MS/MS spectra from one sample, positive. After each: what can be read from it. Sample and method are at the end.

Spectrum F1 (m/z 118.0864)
43.963 -> 5.6; 44.855 -> 5.2; 46.407 -> 6.1
58.066 -> 100.0 = C3H8N+; 58.137 -> 6.2; 62.467 -> 6.1
65.220 -> 5.2; 70.274 -> 5.6; 70.862 -> 7.7
77.722 -> 5.1; 82.399 -> 5.6; 82.782 -> 14.2
The ion is C5H12NO2+. This scan alone may not settle the call. (p = 0.97). Retention 272 s.

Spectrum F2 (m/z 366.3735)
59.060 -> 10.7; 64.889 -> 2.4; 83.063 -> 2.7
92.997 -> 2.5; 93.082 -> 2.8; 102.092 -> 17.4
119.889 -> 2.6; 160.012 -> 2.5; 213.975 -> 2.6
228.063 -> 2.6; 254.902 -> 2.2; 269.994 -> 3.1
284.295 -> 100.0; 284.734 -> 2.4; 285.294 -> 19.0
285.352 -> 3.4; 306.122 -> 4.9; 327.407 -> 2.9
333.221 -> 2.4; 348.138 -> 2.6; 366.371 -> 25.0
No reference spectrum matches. Candidate ion formulas, none certain: C24H48NO+ (21% of fragment height). By mass alone: 59.060 C2H7N2+. Retention 246 s.

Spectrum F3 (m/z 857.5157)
95.083 -> 6.3; 176.226 -> 2.0; 283.021 -> 81.5
283.125 -> 4.0; 283.171 -> 3.1; 283.244 -> 2.2
424.915 -> 3.4; 424.960 -> 3.3; 458.855 -> 4.8
527.667 -> 3.2; 575.498 -> 13.7 = C35H68NaO4+; 576.511 -> 3.5
597.484 -> 3.6; 722.543 -> 7.3; 855.755 -> 1.8
857.513 -> 100.0 = C43H79NaO13P+ precursor
Probably PI 34:2, C43H79O13P, as [M+Na]+. (p = 0.89). Retention 270 s.

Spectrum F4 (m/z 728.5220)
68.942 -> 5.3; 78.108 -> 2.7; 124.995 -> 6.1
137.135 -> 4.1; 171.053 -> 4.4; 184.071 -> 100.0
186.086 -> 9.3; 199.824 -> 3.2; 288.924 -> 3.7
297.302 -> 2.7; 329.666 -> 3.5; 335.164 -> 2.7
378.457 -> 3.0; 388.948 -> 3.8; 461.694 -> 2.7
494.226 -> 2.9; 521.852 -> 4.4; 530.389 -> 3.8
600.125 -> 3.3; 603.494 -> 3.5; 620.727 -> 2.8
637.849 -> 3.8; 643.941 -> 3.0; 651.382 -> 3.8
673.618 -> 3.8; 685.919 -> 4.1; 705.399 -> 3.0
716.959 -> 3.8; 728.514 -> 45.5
Tentative composition C40H75NO8P+. Retention 249 s.

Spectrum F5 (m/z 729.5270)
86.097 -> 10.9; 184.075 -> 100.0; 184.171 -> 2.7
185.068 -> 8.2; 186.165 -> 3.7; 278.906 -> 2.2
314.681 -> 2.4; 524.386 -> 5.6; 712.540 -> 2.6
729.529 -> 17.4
Tentatively the lipid PC 32:3 (C40H74NO8P, [M+H]+). What was isolated is the M+1 isotope of that ion. (p = 0.58). Retention 254 s.

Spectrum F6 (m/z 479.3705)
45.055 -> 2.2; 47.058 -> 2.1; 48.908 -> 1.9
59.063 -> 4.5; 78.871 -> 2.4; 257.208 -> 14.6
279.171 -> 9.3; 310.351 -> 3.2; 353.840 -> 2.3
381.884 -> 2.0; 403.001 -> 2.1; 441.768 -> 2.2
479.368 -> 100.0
Tentative composition C27H52NaO5+. Another ion of the same compound would help confirm this. Retention 259 s.

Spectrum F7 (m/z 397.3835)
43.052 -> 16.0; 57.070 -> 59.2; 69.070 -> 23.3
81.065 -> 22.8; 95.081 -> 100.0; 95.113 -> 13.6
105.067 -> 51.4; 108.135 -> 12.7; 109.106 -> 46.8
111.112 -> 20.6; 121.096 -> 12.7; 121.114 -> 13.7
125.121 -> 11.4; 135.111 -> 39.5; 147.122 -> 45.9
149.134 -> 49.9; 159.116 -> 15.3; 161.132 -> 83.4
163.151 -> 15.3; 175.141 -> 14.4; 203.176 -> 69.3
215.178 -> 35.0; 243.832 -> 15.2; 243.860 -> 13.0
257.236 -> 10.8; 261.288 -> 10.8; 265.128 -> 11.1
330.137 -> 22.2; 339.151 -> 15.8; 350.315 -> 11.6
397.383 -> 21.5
Tentative composition C29H49+. Some main peaks are unassigned, so the spectrum may be mixed. Retention 244 s.

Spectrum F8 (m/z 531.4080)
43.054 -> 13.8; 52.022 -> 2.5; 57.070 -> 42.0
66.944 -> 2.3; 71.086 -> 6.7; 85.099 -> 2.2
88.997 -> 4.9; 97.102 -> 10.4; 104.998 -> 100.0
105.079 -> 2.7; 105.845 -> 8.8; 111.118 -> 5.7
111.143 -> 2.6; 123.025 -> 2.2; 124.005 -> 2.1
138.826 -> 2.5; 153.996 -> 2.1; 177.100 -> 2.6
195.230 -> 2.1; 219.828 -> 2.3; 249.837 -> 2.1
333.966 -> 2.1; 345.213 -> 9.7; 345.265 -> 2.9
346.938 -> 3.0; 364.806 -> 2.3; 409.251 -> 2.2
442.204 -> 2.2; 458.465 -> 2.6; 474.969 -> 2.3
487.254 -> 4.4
Likely formula C30H58O5S ([M+H]+, ion C30H59O5S+). Retention 274 s.

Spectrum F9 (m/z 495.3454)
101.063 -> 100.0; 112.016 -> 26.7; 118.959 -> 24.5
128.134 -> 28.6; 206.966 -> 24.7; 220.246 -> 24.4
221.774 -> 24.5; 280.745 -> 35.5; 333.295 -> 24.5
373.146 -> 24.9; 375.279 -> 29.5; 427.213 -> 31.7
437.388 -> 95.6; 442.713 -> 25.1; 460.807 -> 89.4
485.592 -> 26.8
Tentative composition C27H52KO5+. Another ion of the same compound would help confirm this. Some main peaks are unassigned, so the spectrum may be mixed. Retention 260 s.

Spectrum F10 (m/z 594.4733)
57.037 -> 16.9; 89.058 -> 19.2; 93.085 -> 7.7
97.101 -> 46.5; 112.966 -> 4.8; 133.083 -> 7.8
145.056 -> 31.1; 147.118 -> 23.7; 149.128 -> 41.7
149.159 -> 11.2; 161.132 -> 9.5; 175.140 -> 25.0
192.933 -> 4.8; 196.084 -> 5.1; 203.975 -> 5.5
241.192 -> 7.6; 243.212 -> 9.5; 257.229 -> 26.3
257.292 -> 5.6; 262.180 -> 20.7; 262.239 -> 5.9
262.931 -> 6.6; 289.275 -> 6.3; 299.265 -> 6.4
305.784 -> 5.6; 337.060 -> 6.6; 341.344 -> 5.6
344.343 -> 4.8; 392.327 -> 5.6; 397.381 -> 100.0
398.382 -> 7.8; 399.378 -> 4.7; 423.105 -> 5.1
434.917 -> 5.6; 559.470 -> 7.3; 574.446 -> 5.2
The ion is C35H64NO6+. Retention 246 s.

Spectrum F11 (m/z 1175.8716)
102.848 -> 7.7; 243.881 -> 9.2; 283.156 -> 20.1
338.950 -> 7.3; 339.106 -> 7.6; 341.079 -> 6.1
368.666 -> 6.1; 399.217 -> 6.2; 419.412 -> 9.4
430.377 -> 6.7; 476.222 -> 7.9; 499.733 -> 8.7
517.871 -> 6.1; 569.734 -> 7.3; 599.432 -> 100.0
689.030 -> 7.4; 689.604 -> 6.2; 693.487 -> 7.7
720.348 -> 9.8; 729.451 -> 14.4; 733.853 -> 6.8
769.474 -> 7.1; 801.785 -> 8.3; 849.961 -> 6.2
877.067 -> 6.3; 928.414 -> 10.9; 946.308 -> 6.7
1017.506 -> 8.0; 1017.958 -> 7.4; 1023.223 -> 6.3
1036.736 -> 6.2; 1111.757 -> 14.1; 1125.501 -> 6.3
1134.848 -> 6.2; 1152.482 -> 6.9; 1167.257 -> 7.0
The ion is C70H120NaO12+. Another ion of the same compound would help confirm this. Some main peaks are unassigned, so the spectrum may be mixed. Retention 248 s.

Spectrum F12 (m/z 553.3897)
80.028 -> 4.9; 86.095 -> 4.7; 100.947 -> 5.6
129.927 -> 4.9; 149.137 -> 8.0; 215.752 -> 5.1
256.868 -> 5.1; 263.194 -> 15.5; 313.182 -> 74.9 = C17H29O3S+
313.271 -> 11.9; 313.679 -> 14.0; 315.879 -> 6.0
321.213 -> 5.1; 352.844 -> 4.8; 416.112 -> 4.9
454.072 -> 4.7; 496.516 -> 5.4; 497.153 -> 4.8
501.221 -> 4.8; 549.217 -> 4.8; 553.390 -> 100.0 = C30H58NaO5S+ precursor
Likely formula C30H58O5S ([M+Na]+, ion C30H58NaO5S+). Another ion of the same compound would help confirm this. (p = 0.73). Retention 272 s.

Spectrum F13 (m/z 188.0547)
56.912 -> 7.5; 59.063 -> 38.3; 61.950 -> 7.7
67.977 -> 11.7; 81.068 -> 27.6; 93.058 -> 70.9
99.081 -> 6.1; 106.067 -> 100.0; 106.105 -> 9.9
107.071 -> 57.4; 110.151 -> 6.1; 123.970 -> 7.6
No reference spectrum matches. No formula scored well. By mass alone: 107.071 C4H11O3+. Retention 237 s.

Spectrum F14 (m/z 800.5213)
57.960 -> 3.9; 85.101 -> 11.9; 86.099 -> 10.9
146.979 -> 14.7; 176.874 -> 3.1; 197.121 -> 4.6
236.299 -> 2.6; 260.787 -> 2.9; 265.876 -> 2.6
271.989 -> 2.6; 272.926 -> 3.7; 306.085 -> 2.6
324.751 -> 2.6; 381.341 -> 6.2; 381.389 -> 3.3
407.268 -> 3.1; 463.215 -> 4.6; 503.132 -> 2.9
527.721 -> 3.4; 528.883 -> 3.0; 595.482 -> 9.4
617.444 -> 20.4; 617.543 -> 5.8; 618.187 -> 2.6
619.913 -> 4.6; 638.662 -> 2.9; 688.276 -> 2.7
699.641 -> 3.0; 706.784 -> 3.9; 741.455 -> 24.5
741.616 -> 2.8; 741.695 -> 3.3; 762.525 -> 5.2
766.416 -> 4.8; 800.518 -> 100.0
Tentative composition C44H76NNaO8P+. Retention 240 s.

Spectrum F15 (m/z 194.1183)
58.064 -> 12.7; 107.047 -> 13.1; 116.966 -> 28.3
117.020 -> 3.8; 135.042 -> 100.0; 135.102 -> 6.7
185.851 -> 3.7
Tentative composition C11H16NO2+. The call may need more than this one scan. Some main peaks are unassigned, so the spectrum may be mixed. Retention 245 s.

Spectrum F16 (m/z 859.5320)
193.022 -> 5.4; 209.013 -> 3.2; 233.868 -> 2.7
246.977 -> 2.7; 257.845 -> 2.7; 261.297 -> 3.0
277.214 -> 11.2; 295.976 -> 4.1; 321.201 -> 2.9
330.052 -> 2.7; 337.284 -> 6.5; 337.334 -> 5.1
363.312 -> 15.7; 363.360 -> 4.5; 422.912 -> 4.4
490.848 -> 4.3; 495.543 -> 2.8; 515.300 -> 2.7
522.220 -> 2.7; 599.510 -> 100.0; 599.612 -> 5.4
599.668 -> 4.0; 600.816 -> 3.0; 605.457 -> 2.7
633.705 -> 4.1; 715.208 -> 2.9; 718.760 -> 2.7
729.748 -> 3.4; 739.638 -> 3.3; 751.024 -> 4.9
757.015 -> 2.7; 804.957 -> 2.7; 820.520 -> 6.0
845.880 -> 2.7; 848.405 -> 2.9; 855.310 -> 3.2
Tentative composition C45H80O13P+. Retention 251 s.

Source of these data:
Organism or sample type: Arabidopsis thaliana
Study design: Arabidopsis lines carrying introduced genes (lines 111 and 133) are compared with wild-type control plants by untargeted metabolomics and lipidomics.
Run details: method: Q-TOF positive MS/MS; genotype: transgenic line 133 (introduced gene)
Project: Metabolomics Workbench ST000320 - GNPS - Single treatment gene impact on Arabidopsis metabolites
